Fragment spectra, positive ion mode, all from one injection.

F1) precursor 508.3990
Mz 93.070 Int 550 C7H9+; Mz 95.084 Int 622 C7H11+; Mz 107.086 Int 600 C8H11+; Mz 109.100 Int 752; Mz 119.086 Int 679 C9H11+; Mz 133.100 Int 802 C10H13+; Mz 135.115 Int 777; Mz 145.100 Int 571 C11H13+; Mz 147.115 Int 596; Mz 149.131 Int 593; Mz 159.117 Int 571 C12H15+; Mz 161.059 Int 846 C10H9O2+; Mz 173.131 Int 638 C13H17+; Mz 175.146 Int 914; Mz 295.224 Int 626; Mz 299.237 Int 802; Mz 313.236 Int 999 C18H33O4+; Mz 473.361 Int 718 C30H49O4+
Annotation: Tentative composition C30H54NO5+. Confidence 0.90. RT = 8.8 min

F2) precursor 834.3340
Mz 105.033 Int 650 C7H5O+; Mz 106.029 Int 274 C6H4NO+; Mz 124.039 Int 454 C6H6NO2+; Mz 265.158 Int 257 C19H21O+; Mz 283.168 Int 157 C19H23O2+; Mz 293.152 Int 572 C20H21O2+; Mz 311.163 Int 326 C20H23O3+; Mz 538.221 Int 330 C33H32NO6+; Mz 556.230 Int 212; Mz 612.257 Int 634 C36H38NO8+; Mz 630.267 Int 185; Mz 672.281 Int 468 C38H42NO10+; Mz 714.288 Int 221 C40H44NO11+; Mz 732.303 Int 669 C40H46NO12+; Mz 733.297 Int 167 C36H47NO15+•; Mz 774.311 Int 999 C42H48NO13+; Mz 775.313 Int 341; Mz 834.331 Int 290 precursor
Annotation: C44H52NO15+; most likely C44H51NO15 as [M+H]+. No structure assigned. Confidence 0.71. RT = 8.4 min.
Chance of each structure for C44H51NO15 [M+H]+: 0.18 euphorbialoid I, CCC(=O)OC1C2C(OC(C)=O)C34COC(C)(C(OC(=O)c5ccccc5)C2(OC(C)=O)CC1(C)OC(=O)c1cccnc1)C3C(C(C)(C)OC(C)=O)C=CC4OC(C)=O | 0.82 none of these

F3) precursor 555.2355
Mz 89.059 Int 284; Mz 105.033 Int 999 C7H5O+; Mz 133.085 Int 445; Mz 175.071 Int 186; Mz 177.110 Int 204; Mz 247.147 Int 211 C19H19+; Mz 265.156 Int 368; Mz 283.169 Int 173 C19H23O2+; Mz 293.152 Int 959 C20H21O2+; Mz 297.109 Int 415; Mz 301.271 Int 201; Mz 311.164 Int 886 C20H23O3+; Mz 312.164 Int 170; Mz 371.223 Int 187; Mz 415.190 Int 216 C27H27O4+; Mz 433.203 Int 379 C27H29O5+; Mz 539.414 Int 479; Mz 555.240 Int 221 precursor
Annotation: Tentative composition C34H35O7+. Confidence 0.51. RT = 8.6 min

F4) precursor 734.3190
Mz 105.033 Int 400 C7H5O+; Mz 187.075 Int 78 C12H11O2+; Mz 265.159 Int 79 C19H21O+; Mz 283.168 Int 164 C19H23O2+; Mz 293.152 Int 151 C20H21O2+; Mz 311.164 Int 292 C20H23O3+; Mz 329.173 Int 103 C20H25O4+; Mz 353.174 Int 96 C22H25O4+; Mz 371.185 Int 249 C22H27O5+; Mz 389.193 Int 55 C22H29O6+; Mz 413.196 Int 88 C24H29O6+; Mz 431.205 Int 99 C24H31O7+; Mz 473.216 Int 162 C26H33O8+; Mz 475.211 Int 65 C29H31O6+; Mz 535.230 Int 76 C31H35O8+; Mz 595.254 Int 999 C33H39O10+; Mz 596.256 Int 198; Mz 734.315 Int 55 precursor
Annotation: Tentatively C=C1C(OC(C)=O)C(OC(=O)c2ccccc2)C(=O)C(C)(C)C=CC(C)C(=O)C2(OC(C)=O)CC(C)C(OC(C)=O)C2C1OC(=O)c1ccccc1 or a related isomer (C40H44O12, [M+NH4]+). Confidence 0.50. RT = 8.3 min

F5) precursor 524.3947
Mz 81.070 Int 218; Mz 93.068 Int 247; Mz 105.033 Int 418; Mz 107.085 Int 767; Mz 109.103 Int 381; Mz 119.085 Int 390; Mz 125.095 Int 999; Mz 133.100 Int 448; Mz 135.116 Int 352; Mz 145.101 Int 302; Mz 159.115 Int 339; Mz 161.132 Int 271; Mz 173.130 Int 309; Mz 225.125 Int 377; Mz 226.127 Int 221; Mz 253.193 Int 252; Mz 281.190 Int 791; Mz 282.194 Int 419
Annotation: C30H54NO6+; most likely C30H50O6 as [M+NH4]+. No structure assigned. RT = 8.8 min

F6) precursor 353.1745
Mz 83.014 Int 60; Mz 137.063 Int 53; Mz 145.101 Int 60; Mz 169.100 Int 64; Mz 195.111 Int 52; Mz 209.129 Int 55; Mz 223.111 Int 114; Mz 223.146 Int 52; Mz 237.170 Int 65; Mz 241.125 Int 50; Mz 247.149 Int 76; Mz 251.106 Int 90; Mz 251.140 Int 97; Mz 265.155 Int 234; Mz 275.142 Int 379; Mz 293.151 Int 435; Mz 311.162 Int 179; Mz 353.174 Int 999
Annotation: Tentative composition C22H25O4+. A better scan would help confirm this. RT = 9.0 min

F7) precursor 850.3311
Mz 105.033 Int 830 C7H5O+; Mz 106.028 Int 196 C6H4NO+; Mz 124.040 Int 532 C6H6NO2+; Mz 229.141 Int 187; Mz 260.125 Int 169; Mz 281.158 Int 241 C12H25O7+; Mz 291.138 Int 172 C20H19O2+; Mz 309.146 Int 482 C20H21O3+; Mz 327.153 Int 198; Mz 432.177 Int 197 C33H22N+; Mz 554.217 Int 140 C33H32NO7+; Mz 628.263 Int 250 C29H42NO14+; Mz 688.280 Int 222; Mz 748.292 Int 846 C40H46NO13+; Mz 749.295 Int 161; Mz 790.306 Int 999 C42H48NO14+; Mz 791.308 Int 269; Mz 850.335 Int 372 precursor
Annotation: C44H52NO16+; most likely C44H51NO16 as [M+H]+. No structure assigned. A better scan would help confirm this. Confidence 0.73. RT = 8.3 min

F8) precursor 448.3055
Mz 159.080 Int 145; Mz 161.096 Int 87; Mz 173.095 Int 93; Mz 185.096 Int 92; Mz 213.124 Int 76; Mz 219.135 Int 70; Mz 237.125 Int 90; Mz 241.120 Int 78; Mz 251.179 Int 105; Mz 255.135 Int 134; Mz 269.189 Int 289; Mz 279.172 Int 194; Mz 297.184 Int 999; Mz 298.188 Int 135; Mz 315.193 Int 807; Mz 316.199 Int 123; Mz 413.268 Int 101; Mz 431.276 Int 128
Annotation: C26H42NO5+; most likely C26H38O5 as [M+NH4]+. No structure assigned. Much of the strong signal is not assigned to this ion. RT = 8.9 min

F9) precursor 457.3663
Mz 109.101 Int 249 C8H13+; Mz 135.118 Int 264 C10H15+; Mz 147.116 Int 234 C11H15+; Mz 149.130 Int 279; Mz 177.164 Int 248 C13H21+; Mz 187.149 Int 228 C14H19+; Mz 189.163 Int 244 C14H21+; Mz 201.161 Int 199; Mz 203.178 Int 208 C15H23+; Mz 208.133 Int 389; Mz 226.147 Int 223; Mz 268.153 Int 346; Mz 295.171 Int 672; Mz 421.346 Int 477 C30H45O+; Mz 427.355 Int 287 C29H47O2+; Mz 439.354 Int 989 C30H47O2+; Mz 440.356 Int 308; Mz 457.366 Int 999 precursor
Annotation: C30H49O3+; most likely C30H48O3 as [M+H]+. No structure assigned. Confidence 0.86. RT = 8.7 min

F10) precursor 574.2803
Mz 105.033 Int 296 C7H5O+; Mz 107.085 Int 81 C8H11+; Mz 123.079 Int 75 C8H11O+; Mz 163.110 Int 93; Mz 173.095 Int 113 C12H13O+; Mz 191.105 Int 150; Mz 211.111 Int 78 C15H15O+; Mz 225.126 Int 122 C16H17O+; Mz 249.163 Int 146 C19H21+; Mz 253.122 Int 84 C17H17O2+; Mz 267.173 Int 336 C19H23O+; Mz 277.159 Int 203 C20H21O+; Mz 285.183 Int 131 C19H25O2+; Mz 295.168 Int 999 C20H23O2+; Mz 296.171 Int 106; Mz 313.179 Int 818 C20H25O3+; Mz 314.182 Int 78; Mz 417.205 Int 258 C27H29O4+
Annotation: Tentatively Ingenol 3,20-dibenzoate, CC1=CC23C(=O)C(C=C(COC(=O)c4ccccc4)C(O)C2(O)C1OC(=O)c1ccccc1)C1C(CC3C)C1(C)C or a related isomer (C34H36O7, [M+NH4]+). Class: Prenol lipids. Confidence 0.50. RT = 8.8 min.
Chance of each structure for C34H36O7 [M+NH4]+: 0.11 Ingenol 3,20-dibenzoate, CC1=CC23C(=O)C(C=C(COC(=O)c4ccccc4)C(O)C2(O)C1OC(=O)c1ccccc1)C1C(CC3C)C1(C)C | 0.89 none of these

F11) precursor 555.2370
Mz 89.061 Int 360; Mz 105.032 Int 669; Mz 133.085 Int 768; Mz 161.099 Int 188; Mz 175.074 Int 319 C11H11O2+; Mz 177.113 Int 465; Mz 221.131 Int 156; Mz 227.106 Int 230 C15H15O2+; Mz 247.147 Int 172 C19H19+; Mz 265.158 Int 552 C19H21O+; Mz 283.174 Int 217; Mz 293.152 Int 999 C20H21O2+; Mz 297.112 Int 351 C18H17O4+; Mz 301.284 Int 156; Mz 311.165 Int 957 C20H23O3+; Mz 371.226 Int 172; Mz 433.205 Int 220; Mz 539.410 Int 907
Annotation: Tentative composition C34H35O7+. Confidence 0.51. RT = 8.6 min

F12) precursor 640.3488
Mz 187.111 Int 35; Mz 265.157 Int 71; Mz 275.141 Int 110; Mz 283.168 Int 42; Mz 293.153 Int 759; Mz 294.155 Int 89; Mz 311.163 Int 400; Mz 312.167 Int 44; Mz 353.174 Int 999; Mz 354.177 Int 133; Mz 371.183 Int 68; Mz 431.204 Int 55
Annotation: Candidate ion formulas, none certain: C36H50NO9+ 0.14. RT = 9.0 min

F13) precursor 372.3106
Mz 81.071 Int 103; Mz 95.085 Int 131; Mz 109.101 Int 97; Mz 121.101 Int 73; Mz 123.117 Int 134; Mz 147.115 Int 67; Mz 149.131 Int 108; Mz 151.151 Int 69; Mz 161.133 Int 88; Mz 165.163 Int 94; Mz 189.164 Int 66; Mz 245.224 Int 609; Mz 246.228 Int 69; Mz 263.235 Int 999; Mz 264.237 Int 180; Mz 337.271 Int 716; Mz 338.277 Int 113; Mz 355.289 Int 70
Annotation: Fragments with one fitting formula: 161.133 C12H17+, 123.117 C9H15+, 121.101 C9H13+, 109.101 C8H13+, 81.071 C6H9+. RT = 9.0 min

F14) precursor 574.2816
Mz 105.034 Int 196 C7H5O+; Mz 107.085 Int 59 C8H11+; Mz 163.112 Int 68 C11H15O+; Mz 173.096 Int 109 C12H13O+; Mz 191.106 Int 139 C12H15O2+; Mz 225.127 Int 104 C16H17O+; Mz 249.163 Int 153 C19H21+; Mz 253.121 Int 64 C17H17O2+; Mz 255.137 Int 56 C17H19O2+; Mz 267.173 Int 330 C19H23O+; Mz 277.158 Int 178 C20H21O+; Mz 285.184 Int 140 C19H25O2+; Mz 295.169 Int 999 C20H23O2+; Mz 296.171 Int 115; Mz 313.179 Int 923 C20H25O3+; Mz 314.181 Int 109; Mz 399.193 Int 61 C27H27O3+; Mz 417.205 Int 306 C27H29O4+
Annotation: Tentatively Ingenol 3,20-dibenzoate, CC1=CC23C(=O)C(C=C(COC(=O)c4ccccc4)C(O)C2(O)C1OC(=O)c1ccccc1)C1C(CC3C)C1(C)C or a related isomer (C34H36O7, [M+NH4]+). Class: Prenol lipids. Confidence 0.50. RT = 8.8 min.
Chance of each structure for C34H36O7 [M+NH4]+: 0.11 Ingenol 3,20-dibenzoate, CC1=CC23C(=O)C(C=C(COC(=O)c4ccccc4)C(O)C2(O)C1OC(=O)c1ccccc1)C1C(CC3C)C1(C)C | 0.89 none of these

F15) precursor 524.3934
Mz 93.069 Int 73 C7H9+; Mz 105.070 Int 74 C8H9+; Mz 107.087 Int 136 C8H11+; Mz 109.100 Int 100; Mz 111.079 Int 71; Mz 119.085 Int 106 C9H11+; Mz 121.098 Int 133; Mz 125.096 Int 117 C8H13O+; Mz 133.101 Int 120 C10H13+; Mz 135.115 Int 131; Mz 147.115 Int 113; Mz 159.117 Int 125 C12H15+; Mz 173.132 Int 73 C13H17+; Mz 175.149 Int 86 C13H19+; Mz 177.054 Int 999 C10H9O3+; Mz 178.057 Int 247; Mz 213.167 Int 74; Mz 505.315 Int 97
Annotation: Tentative composition C30H54NO6+. Confidence 0.86. RT = 8.5 min

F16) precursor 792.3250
Mz 105.033 Int 999 C7H5O+; Mz 185.059 Int 75 C12H9O2+; Mz 263.142 Int 76 C19H19O+; Mz 281.153 Int 204 C19H21O2+; Mz 291.135 Int 67; Mz 299.163 Int 153 C19H23O3+; Mz 309.149 Int 139 C20H21O3+; Mz 327.159 Int 136 C20H23O4+; Mz 369.169 Int 71 C22H25O5+; Mz 385.180 Int 83 C26H25O3+; Mz 403.186 Int 124 C18H29NO9+•; Mz 413.173 Int 71 C27H25O4+; Mz 431.182 Int 141; Mz 491.206 Int 134 C29H31O7+; Mz 551.220 Int 139 C23H37NO14+•; Mz 655.251 Int 140 C38H39O10+; Mz 715.275 Int 192 C40H43O12+; Mz 792.323 Int 112 precursor
Annotation: Tentative composition C42H50NO14+. Confidence 0.56. RT = 8.9 min

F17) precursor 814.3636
Mz 105.031 Int 244; Mz 106.028 Int 210 C6H4NO+; Mz 124.039 Int 387 C6H6NO2+; Mz 265.156 Int 156; Mz 283.166 Int 148; Mz 293.153 Int 550 C20H21O2+; Mz 311.160 Int 363; Mz 434.194 Int 221 C26H28NO5+; Mz 518.252 Int 280 C31H36NO6+; Mz 592.287 Int 565; Mz 634.300 Int 157 C36H44NO9+; Mz 652.310 Int 295 C36H46NO10+; Mz 675.276 Int 174; Mz 694.325 Int 189 C38H48NO11+; Mz 712.333 Int 531 C38H50NO12+; Mz 754.344 Int 999 C40H52NO13+; Mz 755.344 Int 240; Mz 814.364 Int 538 precursor
Annotation: Tentative composition C42H56NO15+. Confidence 0.51. RT = 8.5 min

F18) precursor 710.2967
Mz 105.033 Int 999 C7H5O+; Mz 163.074 Int 151; Mz 187.074 Int 82; Mz 191.068 Int 79; Mz 239.105 Int 75 C16H15O2+; Mz 239.143 Int 90 C17H19O+; Mz 263.143 Int 198 C19H19O+; Mz 267.136 Int 143 C18H19O2+; Mz 281.153 Int 437 C19H21O2+; Mz 291.136 Int 312 C20H19O2+; Mz 299.165 Int 92 C19H23O3+; Mz 309.147 Int 852 C20H21O3+; Mz 310.150 Int 99; Mz 327.158 Int 945 C20H23O4+; Mz 328.162 Int 122; Mz 413.174 Int 137 C27H25O4+; Mz 431.184 Int 257 C27H27O5+; Mz 553.220 Int 121 C34H33O7+
Annotation: Tentatively CC1=CC23C(=O)C(C=C(CO)C(O)C2(O)C1OC(=O)c1ccccc1)C1C(C)(COC(=O)c2ccccc2)C1(OC(=O)c1ccccc1)CC3C or a related isomer (C41H40O10, [M+NH4]+). Class: Prenol lipids. Confidence 0.50. RT = 8.5 min

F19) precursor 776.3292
Mz 105.032 Int 838 C7H5O+; Mz 106.029 Int 259 C6H4NO+; Mz 124.038 Int 999 C6H6NO2+; Mz 133.089 Int 129 C9H11N+•; Mz 249.163 Int 401 C19H21+; Mz 267.175 Int 502 C19H23O+; Mz 277.157 Int 658 C20H21O+; Mz 278.158 Int 205; Mz 285.184 Int 193 C19H25O2+; Mz 295.170 Int 855 C20H23O2+; Mz 313.178 Int 206 C20H25O3+; Mz 337.175 Int 220; Mz 400.188 Int 160; Mz 522.219 Int 121 C22H36NO13+; Mz 530.246 Int 264 C36H34O4+•; Mz 540.238 Int 303 C33H34NO6+; Mz 716.305 Int 193 C40H46NO11+; Mz 776.327 Int 749 precursor
Annotation: Tentative composition C42H50NO13+. Confidence 0.51. RT = 8.4 min

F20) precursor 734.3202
Mz 105.034 Int 216 C7H5O+; Mz 187.075 Int 46 C12H11O2+; Mz 215.069 Int 41 C13H11O3+; Mz 265.158 Int 58 C19H21O+; Mz 283.168 Int 130 C19H23O2+; Mz 293.153 Int 134 C20H21O2+; Mz 311.163 Int 219 C20H23O3+; Mz 329.175 Int 78 C20H25O4+; Mz 353.174 Int 76 C22H25O4+; Mz 371.184 Int 192 C22H27O5+; Mz 389.194 Int 60 C22H29O6+; Mz 413.195 Int 64 C24H29O6+; Mz 431.206 Int 96 C24H31O7+; Mz 473.215 Int 147 C26H33O8+; Mz 475.210 Int 45 C29H31O6+; Mz 535.231 Int 60 C31H35O8+; Mz 595.255 Int 999 C33H39O10+; Mz 596.257 Int 151
Annotation: Tentatively C=C1C(OC(C)=O)C(OC(=O)c2ccccc2)C(=O)C(C)(C)C=CC(C)C(=O)C2(OC(C)=O)CC(C)C(OC(C)=O)C2C1OC(=O)c1ccccc1 or a related isomer (C40H44O12, [M+NH4]+). Confidence 0.50. RT = 8.4 min

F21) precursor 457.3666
Mz 109.102 Int 218 C8H13+; Mz 121.097 Int 123; Mz 167.104 Int 136; Mz 177.163 Int 331 C13H21+; Mz 189.161 Int 217; Mz 191.180 Int 180 C14H23+; Mz 201.167 Int 159; Mz 203.179 Int 379 C15H23+; Mz 205.154 Int 145; Mz 215.178 Int 129 C16H23+; Mz 221.188 Int 135; Mz 249.180 Int 233; Mz 399.331 Int 120; Mz 427.355 Int 702 C29H47O2+; Mz 428.361 Int 142; Mz 439.354 Int 879 C30H47O2+; Mz 440.359 Int 204; Mz 457.366 Int 999 precursor
Annotation: C30H49O3+; most likely C30H48O3 as [M+H]+. No structure assigned. Class: Prenol lipids. Confidence 0.75. RT = 8.5 min

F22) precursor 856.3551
Mz 105.033 Int 737 C7H5O+; Mz 265.159 Int 344 C19H21O+; Mz 283.168 Int 337 C19H23O2+; Mz 293.153 Int 999 C20H21O2+; Mz 311.164 Int 878 C20H23O3+; Mz 329.173 Int 155 C20H25O4+; Mz 335.255 Int 200; Mz 343.189 Int 184 C21H27O4+; Mz 353.172 Int 496 C22H25O4+; Mz 371.184 Int 290 C22H27O5+; Mz 413.194 Int 598 C24H29O6+; Mz 415.187 Int 197 C19H29NO9+•; Mz 431.204 Int 258; Mz 475.208 Int 155 C29H31O6+; Mz 535.232 Int 268 C31H35O8+; Mz 595.253 Int 215 C33H39O10+; Mz 717.289 Int 359 C40H45O12+; Mz 779.310 Int 211 C45H47O12+
Annotation: Tentative composition C47H54NO14+. Confidence 0.51. RT = 9.0 min

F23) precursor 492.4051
Mz 95.084 Int 247 C7H11+; Mz 107.085 Int 353 C8H11+; Mz 109.100 Int 516 C8H13+; Mz 121.101 Int 359 C9H13+; Mz 125.099 Int 229; Mz 133.098 Int 223; Mz 135.117 Int 412 C10H15+; Mz 147.117 Int 394 C11H15+; Mz 149.133 Int 459 C11H17+; Mz 159.116 Int 320 C12H15+; Mz 161.132 Int 462 C12H17+; Mz 163.150 Int 417; Mz 175.148 Int 999 C13H19+; Mz 189.166 Int 242; Mz 205.159 Int 514 C14H21O+; Mz 381.315 Int 371 C27H41O+; Mz 423.366 Int 255; Mz 457.360 Int 674
Annotation: C30H54NO4+; most likely C30H50O4 as [M+NH4]+. No structure assigned. Confidence 0.89. RT = 8.5 min

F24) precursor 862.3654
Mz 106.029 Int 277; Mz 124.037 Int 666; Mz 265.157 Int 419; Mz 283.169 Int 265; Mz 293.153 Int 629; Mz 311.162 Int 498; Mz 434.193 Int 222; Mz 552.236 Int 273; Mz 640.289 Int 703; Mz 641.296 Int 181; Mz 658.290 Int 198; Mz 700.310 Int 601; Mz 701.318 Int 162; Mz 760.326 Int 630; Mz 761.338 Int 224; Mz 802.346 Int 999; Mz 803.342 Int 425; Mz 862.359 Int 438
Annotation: Mass differences fit C2H4O2 to 802.346, C6H10O5 to 700.310. RT = 8.8 min

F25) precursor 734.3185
Mz 105.033 Int 999 C7H5O+; Mz 187.075 Int 175 C12H11O2+; Mz 219.101 Int 138 C13H15O3+; Mz 261.112 Int 149 C15H17O4+; Mz 265.156 Int 391; Mz 283.169 Int 518 C19H23O2+; Mz 293.153 Int 283 C20H21O2+; Mz 301.178 Int 139 C19H25O3+; Mz 307.117 Int 146 C16H19O6+; Mz 311.164 Int 270 C20H23O3+; Mz 343.188 Int 133 C21H27O4+; Mz 387.194 Int 183 C26H27O3+; Mz 471.164 Int 137 C25H27O9+; Mz 507.237 Int 165 C30H35O7+; Mz 535.231 Int 337 C31H35O8+; Mz 595.253 Int 704 C33H39O10+; Mz 596.257 Int 144; Mz 657.268 Int 225 C38H41O10+
Annotation: Tentative composition C40H48NO12+. Confidence 0.53. RT = 8.6 min

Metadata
Source: Euphorbia cyparissias
Mass spectrometer: Maxis II q-TOF
Preparation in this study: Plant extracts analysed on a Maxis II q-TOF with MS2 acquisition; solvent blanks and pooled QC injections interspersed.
Study: Various plant parts
